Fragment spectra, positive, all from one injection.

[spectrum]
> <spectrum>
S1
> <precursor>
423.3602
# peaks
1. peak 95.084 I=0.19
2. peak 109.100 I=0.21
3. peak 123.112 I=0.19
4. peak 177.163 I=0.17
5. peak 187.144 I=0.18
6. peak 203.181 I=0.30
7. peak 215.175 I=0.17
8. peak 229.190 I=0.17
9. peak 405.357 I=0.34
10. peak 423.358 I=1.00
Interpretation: Tentative composition C30H47O+. This scan alone may not settle the call. Much of the strong signal is not assigned to this ion. RT 509 s.

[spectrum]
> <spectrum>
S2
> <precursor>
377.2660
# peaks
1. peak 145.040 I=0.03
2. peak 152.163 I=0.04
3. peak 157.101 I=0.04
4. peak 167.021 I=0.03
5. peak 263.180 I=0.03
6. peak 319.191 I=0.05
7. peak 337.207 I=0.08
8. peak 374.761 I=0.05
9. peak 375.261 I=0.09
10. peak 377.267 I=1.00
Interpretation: Composition C21H38NaO4+; not identified further. Another ion of the same compound would help confirm this. RT 540 s.

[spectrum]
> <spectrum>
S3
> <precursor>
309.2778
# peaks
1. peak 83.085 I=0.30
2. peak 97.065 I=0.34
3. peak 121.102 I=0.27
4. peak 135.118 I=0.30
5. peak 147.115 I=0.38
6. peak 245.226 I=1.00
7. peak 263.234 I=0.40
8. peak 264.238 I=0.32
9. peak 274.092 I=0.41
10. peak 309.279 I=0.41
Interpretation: Ion C20H37O2+, likely [M+H]+ of C20H36O2; structure open. RT 705 s.

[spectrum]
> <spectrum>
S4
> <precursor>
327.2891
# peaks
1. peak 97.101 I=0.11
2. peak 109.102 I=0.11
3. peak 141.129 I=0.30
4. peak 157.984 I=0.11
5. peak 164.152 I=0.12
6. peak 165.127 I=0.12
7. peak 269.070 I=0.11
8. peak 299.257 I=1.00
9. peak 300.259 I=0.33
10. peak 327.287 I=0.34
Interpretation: Tentative composition C20H39O3+. RT 638 s.

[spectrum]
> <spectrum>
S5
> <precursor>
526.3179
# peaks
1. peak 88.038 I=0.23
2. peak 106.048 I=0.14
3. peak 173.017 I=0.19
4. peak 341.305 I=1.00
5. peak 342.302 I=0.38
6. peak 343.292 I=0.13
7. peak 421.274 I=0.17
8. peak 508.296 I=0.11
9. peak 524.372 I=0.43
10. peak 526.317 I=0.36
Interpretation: Formula: undetermined. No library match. RT 502 s.

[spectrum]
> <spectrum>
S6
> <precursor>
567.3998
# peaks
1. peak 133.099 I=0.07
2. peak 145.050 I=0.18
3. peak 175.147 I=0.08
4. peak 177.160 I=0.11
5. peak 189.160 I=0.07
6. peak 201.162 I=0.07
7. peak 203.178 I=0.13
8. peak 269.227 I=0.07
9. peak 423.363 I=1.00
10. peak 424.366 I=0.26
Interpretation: Tentative composition C36H55O5+. RT 558 s.
Assigned peaks: 145.050 C6H9O4+ | 175.147 C13H19+ | 201.162 C15H21+ | 203.178 C15H23+ | 269.227 C20H29+ | 423.363 C30H47O+
Possible structures for C36H56O6 [M+H-H2O]+ (probability): CC1=C(O)C(=O)CC(OC2CC(C)(C)CC3C4=CCC5C6(C)CCC(O)C(C)(CO)C6CCC5(C)C4(C)CCC23C)O1 0.14 | something else 0.86

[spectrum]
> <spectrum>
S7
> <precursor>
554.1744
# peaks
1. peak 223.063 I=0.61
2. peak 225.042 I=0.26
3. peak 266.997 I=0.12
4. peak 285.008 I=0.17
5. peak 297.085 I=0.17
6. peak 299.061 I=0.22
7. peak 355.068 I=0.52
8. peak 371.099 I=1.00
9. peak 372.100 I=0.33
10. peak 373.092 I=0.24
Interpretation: Likely siloxane background ion. RT 629 s.

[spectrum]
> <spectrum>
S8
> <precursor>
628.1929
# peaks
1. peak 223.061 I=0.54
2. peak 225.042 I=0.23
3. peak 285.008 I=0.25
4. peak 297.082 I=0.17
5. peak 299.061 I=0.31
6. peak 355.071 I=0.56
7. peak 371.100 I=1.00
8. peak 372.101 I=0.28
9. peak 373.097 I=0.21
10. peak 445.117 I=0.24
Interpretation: Likely siloxane background ion. RT 683 s.

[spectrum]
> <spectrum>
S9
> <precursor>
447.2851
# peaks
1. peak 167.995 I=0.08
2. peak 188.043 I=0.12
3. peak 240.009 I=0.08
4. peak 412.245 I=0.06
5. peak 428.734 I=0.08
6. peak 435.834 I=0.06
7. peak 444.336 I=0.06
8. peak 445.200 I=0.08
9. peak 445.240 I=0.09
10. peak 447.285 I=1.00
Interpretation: Composition C28H40NaO3+; not identified further. Another ion of the same compound would help confirm this. RT 672 s.

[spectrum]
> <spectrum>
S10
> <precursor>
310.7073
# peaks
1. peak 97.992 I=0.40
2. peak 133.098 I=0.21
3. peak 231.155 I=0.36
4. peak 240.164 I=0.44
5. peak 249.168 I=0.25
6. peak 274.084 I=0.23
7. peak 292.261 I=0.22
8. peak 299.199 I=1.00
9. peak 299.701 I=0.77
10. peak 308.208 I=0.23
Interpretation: Formula: undetermined. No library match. RT 510 s.

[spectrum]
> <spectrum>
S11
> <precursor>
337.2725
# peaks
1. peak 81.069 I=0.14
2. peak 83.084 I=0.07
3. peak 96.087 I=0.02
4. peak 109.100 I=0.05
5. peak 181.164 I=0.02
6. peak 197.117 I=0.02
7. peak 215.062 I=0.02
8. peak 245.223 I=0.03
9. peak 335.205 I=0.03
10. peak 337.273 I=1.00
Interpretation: Composition C21H37O3+; not identified further. RT 542 s.

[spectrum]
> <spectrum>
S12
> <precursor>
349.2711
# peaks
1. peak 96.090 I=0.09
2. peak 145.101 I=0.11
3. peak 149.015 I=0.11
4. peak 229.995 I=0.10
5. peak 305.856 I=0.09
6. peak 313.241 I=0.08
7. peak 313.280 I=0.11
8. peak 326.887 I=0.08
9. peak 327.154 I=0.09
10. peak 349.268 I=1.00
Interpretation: Composition C20H38NaO3+; not identified further. Another ion of the same compound would help confirm this. RT 577 s.

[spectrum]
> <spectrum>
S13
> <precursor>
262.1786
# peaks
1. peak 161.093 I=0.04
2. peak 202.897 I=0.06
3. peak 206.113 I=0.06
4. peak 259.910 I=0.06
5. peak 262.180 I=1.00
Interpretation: Tentative composition C16H24NO2+. This scan alone may not settle the call. RT 705 s.

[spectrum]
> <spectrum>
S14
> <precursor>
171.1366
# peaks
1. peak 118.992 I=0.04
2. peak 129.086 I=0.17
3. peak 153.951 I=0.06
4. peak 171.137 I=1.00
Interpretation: Tentative composition C10H19O2+. This scan alone may not settle the call. RT 599 s.

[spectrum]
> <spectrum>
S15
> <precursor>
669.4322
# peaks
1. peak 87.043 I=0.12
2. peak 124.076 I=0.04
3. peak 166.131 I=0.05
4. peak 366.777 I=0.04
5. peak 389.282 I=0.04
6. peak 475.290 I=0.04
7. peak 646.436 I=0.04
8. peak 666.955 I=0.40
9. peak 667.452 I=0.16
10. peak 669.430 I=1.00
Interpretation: Formula: undetermined. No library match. RT 707 s.

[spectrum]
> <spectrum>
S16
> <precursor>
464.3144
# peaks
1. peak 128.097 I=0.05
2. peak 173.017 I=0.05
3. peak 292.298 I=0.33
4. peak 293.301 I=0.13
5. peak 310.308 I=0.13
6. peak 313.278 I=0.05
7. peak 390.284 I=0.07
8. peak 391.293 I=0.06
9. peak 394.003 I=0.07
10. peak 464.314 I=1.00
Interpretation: Composition C23H47NO6P+; not identified further. This scan alone may not settle the call. RT 476 s.

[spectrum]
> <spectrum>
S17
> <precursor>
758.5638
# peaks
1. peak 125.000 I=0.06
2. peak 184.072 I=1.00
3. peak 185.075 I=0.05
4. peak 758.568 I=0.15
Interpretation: A weak lead: PC 34:2, C42H80NO8P, [M+H]+. RT 715 s.
Assigned peaks: 125.000 C2H6O4P+ | 184.072 C5H15NO4P+ | 758.568 C42H81NO8P+ (precursor)

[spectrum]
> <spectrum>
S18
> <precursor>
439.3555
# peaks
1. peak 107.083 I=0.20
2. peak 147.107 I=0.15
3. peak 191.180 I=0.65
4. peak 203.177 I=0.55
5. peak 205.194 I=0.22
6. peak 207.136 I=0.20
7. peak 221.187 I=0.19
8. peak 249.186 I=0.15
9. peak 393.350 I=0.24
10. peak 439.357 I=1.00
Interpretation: Composition C30H47O2+; not identified further. RT 564 s.

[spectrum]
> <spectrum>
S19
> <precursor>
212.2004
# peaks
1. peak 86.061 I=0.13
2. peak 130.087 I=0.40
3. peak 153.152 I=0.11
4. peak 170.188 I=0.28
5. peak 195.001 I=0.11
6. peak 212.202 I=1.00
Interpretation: Ion C13H26NO+, likely [M+H]+ of C13H25NO; structure open. RT 742 s.

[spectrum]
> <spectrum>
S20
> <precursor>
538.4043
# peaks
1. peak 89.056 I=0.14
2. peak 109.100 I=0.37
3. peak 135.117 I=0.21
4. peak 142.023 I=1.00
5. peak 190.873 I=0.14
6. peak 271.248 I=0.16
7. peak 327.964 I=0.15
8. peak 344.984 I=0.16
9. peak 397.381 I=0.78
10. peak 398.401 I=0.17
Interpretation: Tentative composition C31H57NO4P+. This scan alone may not settle the call. Much of the strong signal is not assigned to this ion. RT 599 s.

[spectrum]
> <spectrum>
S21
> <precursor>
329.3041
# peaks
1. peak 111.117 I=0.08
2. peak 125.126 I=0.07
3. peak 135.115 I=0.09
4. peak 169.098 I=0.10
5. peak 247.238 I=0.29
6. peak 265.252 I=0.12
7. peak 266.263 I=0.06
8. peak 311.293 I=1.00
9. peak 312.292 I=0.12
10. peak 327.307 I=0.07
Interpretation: Ion C20H41O3+, likely [M+H]+ of C20H40O3; structure open. RT 623 s.
Assigned peaks: 111.117 C8H15+ | 265.252 C18H33O+ (C2H8O2 lost) | 311.293 C20H39O2+ (H2O lost)
Possible structures for C20H40O3 [M+H]+ (probability): Glycol stearate, CCCCCCCCCCCCCCCCCC(=O)OCCO 0.10 | omega-hydroxy-3,7,11,15-tetramethyl-hexadecanoate, CC(CO)CCCC(C)CCCC(C)CCCC(C)CC(=O)O 0.08 | 15-hydroxyicosanoic acid, CCCCCC(O)CCCCCCCCCCCCCC(=O)O 0.05 | something else 0.77

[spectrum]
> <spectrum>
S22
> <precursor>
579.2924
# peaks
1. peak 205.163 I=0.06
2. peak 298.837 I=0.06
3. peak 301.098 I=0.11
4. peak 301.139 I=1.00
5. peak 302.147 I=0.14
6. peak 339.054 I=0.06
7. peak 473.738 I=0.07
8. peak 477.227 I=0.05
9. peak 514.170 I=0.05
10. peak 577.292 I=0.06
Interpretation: Tentative composition C32H44NaO8+. RT 489 s.
Assigned peaks: 301.139 C16H22NaO4+ | 302.147 C16H23NaO4+• | 477.227 C29H33O6+

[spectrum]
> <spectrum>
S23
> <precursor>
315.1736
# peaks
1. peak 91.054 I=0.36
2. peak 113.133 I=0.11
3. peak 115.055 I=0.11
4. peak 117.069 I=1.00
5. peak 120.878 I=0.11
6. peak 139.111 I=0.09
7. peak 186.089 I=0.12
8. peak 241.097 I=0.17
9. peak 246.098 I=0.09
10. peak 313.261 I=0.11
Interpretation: Tentative formulas, best first: C23H23O+ 0.78. Under C23H23O+: peaks explained: 139.111 C9H15O+, 117.069 C9H9+, 115.055 C9H7+, 91.054 C7H7+. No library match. RT 534 s.

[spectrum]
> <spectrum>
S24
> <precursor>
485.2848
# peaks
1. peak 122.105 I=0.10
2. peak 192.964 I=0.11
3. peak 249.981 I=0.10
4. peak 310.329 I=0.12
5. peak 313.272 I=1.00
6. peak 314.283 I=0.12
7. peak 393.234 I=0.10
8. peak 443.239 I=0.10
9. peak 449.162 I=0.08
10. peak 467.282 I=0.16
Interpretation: Likely the lipid LPG 16:0 (C22H45O9P, [M+H]+). RT 476 s.
Assigned peaks: 313.272 C19H37O3+ | 443.239 C19H40O9P+ (C3H6 lost)

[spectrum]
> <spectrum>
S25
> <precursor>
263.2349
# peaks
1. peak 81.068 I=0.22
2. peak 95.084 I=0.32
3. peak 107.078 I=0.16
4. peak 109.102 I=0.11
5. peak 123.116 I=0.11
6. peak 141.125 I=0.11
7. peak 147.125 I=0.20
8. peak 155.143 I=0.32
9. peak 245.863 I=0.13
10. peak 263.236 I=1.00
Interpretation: Composition C18H31O+; not identified further. This scan alone may not settle the call. RT 542 s.

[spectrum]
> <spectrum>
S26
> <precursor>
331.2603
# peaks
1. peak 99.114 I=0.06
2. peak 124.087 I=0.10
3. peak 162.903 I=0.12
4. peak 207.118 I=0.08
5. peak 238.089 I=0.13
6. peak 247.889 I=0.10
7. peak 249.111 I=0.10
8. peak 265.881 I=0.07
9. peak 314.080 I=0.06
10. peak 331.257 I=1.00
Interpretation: Composition C20H36NaO2+; not identified further. Another ion of the same compound would help confirm this. RT 704 s.

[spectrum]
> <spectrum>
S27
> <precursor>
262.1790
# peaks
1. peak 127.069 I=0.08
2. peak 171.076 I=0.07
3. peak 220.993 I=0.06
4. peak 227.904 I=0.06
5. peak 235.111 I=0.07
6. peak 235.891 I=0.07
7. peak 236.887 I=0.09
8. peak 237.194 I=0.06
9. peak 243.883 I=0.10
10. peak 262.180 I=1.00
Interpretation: Tentative composition C16H24NO2+. This scan alone may not settle the call. RT 740 s.

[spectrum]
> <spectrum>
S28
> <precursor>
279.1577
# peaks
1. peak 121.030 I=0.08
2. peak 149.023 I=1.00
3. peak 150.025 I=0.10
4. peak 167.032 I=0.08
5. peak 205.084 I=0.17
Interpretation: Ion C16H23O4+, likely [M+H]+ of C16H22O4; structure open. Likely class: Benzene and substituted derivatives. This scan alone may not settle the call. RT 489 s.
Assigned peaks: 149.023 C8H5O3+ | 205.084 C12H13O3+ (C4H10O lost)

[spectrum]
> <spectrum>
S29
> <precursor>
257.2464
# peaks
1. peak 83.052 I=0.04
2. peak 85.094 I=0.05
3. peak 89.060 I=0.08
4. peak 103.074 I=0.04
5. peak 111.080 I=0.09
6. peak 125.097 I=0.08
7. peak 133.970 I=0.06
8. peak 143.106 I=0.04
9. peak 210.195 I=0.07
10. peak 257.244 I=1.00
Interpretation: Ion C16H33O2+, likely [M+H]+ of C16H32O2; structure open. RT 620 s.

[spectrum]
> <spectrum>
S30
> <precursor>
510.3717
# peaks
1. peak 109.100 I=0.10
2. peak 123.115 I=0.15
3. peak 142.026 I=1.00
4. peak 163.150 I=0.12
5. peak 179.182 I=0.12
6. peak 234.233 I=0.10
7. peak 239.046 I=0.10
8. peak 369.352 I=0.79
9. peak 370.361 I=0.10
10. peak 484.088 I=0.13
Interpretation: Tentatively CC(C)CCCC(C)C1CCC2C3CC=C4CC(OP(=O)(O)OCCN)CCC4(C)C3CCC12C or a related isomer (C29H52NO4P, [M+H]+). This scan alone may not settle the call. RT 553 s.
Assigned peaks: 109.100 C8H13+ | 123.115 C9H15+ | 142.026 C2H9NO4P+ | 239.046 C11H12O4P+ | 369.352 C27H45+
Possible structures for C29H52NO4P [M+H]+ (probability): CC(C)CCCC(C)C1CCC2C3CC=C4CC(OP(=O)(O)OCCN)CCC4(C)C3CCC12C 0.17 | something else 0.83

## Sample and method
Instrument: maXis
Sample: run type: pooled QC
Dataset: CalTech murine model autism study 1st set
MassIVE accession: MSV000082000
